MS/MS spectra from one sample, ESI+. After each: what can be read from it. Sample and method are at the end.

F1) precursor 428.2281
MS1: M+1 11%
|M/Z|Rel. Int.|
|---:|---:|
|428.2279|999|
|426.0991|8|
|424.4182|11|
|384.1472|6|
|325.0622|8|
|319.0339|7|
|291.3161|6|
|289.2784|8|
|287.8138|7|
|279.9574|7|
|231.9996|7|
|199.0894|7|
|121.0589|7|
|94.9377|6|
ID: Likely multiply charged ion. This ion alone may not settle the call. Retention time: 5.2 min. CE 15.

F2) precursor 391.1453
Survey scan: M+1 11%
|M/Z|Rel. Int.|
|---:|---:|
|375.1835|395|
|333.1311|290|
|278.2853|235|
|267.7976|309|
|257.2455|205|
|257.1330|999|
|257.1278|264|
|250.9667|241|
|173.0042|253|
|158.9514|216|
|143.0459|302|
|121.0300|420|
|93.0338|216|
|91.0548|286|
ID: Not annotated. Retention time: 3.3 min. CE 15.

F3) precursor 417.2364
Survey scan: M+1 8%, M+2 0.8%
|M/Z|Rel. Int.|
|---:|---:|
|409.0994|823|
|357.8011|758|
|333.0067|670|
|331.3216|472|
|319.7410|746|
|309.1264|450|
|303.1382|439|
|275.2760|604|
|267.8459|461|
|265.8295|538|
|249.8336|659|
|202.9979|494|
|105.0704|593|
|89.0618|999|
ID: Likely multiply charged ion. This ion alone may not settle the call. Retention time: 5.2 min. CE 15.

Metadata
Acquired on: Waters SYNAPT G2-S
